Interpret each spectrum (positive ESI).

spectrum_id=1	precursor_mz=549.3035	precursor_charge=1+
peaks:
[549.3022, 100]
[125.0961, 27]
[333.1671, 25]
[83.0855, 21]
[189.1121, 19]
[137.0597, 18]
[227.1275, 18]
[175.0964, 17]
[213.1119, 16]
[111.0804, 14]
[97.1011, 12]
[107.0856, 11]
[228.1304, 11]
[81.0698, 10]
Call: Ion C28H46NaO9+, likely [M+Na]+ of C28H46O9; structure open. Another ion of the same compound would help confirm this. Confidence 0.71. Retention time: 317 s.

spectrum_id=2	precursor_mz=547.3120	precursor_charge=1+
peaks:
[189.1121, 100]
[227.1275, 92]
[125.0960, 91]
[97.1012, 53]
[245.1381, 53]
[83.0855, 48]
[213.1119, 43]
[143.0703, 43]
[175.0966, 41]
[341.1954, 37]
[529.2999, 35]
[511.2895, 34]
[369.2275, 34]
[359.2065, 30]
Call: Ion formula probably C27H47O11+. Retention time: 318 s.

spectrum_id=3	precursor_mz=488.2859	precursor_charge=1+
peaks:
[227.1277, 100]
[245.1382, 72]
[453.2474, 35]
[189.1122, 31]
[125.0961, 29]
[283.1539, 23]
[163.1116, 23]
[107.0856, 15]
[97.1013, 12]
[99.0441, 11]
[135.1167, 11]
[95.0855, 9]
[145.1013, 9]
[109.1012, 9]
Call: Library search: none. Tentative formulas, best first: C24H42NO9+, score 0.52. The first would be C24H38O9 as [M+NH4]+. Under C24H42NO9+: fragments: 245.1382 C12H21O5+, 227.1277 C12H19O4+. Retention time: 312 s.

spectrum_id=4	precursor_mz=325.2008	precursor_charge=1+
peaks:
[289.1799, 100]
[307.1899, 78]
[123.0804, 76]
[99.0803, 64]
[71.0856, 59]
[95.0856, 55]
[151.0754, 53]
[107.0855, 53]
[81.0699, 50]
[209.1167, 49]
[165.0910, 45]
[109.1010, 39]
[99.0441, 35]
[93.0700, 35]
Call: Main product ions: 307.1899 C18H27O4+, 289.1799 C18H25O3+. Tentatively the lipid FA 18:4;O3 (C18H28O5, [M+H]+). Confidence 0.57. Retention time: 317 s.

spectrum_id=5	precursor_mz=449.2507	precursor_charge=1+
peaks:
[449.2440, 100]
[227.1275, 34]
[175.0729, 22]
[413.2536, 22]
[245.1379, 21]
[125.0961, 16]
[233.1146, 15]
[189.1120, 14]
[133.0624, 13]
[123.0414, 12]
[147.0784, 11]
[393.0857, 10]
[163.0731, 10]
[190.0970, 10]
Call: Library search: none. Tentative formulas, best first: C23H38NaO7+, score 0.23. By mass alone: 125.0961 C8H13O+. Retention time: 317 s.

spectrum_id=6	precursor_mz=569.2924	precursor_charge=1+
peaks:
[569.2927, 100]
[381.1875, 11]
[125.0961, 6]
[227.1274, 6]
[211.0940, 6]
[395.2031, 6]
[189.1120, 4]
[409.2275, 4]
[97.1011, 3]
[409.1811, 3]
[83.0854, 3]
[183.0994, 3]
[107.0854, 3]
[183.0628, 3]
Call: Ion formula probably C27H46NaO11+. Confidence 0.64. Retention time: 318 s.

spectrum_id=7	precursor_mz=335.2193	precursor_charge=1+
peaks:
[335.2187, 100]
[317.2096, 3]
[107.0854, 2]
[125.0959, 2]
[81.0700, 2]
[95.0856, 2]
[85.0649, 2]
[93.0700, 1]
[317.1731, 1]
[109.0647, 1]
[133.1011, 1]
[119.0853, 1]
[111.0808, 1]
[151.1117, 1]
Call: Fragment formulas: 317.2096 C18H30NaO3+, 125.0959 C8H13O+, 107.0854 C8H11+, 95.0856 C7H11+, 85.0649 C5H9O+, 81.0700 C6H9+. Ion formula probably C18H32NaO4+. Confidence 0.56. Retention time: 314 s.

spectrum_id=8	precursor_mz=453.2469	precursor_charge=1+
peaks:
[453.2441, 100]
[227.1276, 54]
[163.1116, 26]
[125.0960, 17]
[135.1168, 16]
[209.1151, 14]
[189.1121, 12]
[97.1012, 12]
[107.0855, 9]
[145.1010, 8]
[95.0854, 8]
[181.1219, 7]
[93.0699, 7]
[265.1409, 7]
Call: Possibly a dimer of the ion at 227.1276. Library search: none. No formula scored well. By mass alone: 163.1116 C11H15O+, 135.1168 C10H15+, 125.0960 C8H13O+. Retention time: 312 s.

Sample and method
Source given for the study: built environment
Instrument: Q Exactive
Preparation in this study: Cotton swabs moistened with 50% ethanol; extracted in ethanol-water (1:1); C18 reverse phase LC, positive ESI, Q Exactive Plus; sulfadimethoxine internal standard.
Sample metadata: material: plastic surface swab; method: C18 positive ESI Q Exactive Plus; surface location: elevator_DoorClose; extract: 50% ethanol; setting: office building
Study: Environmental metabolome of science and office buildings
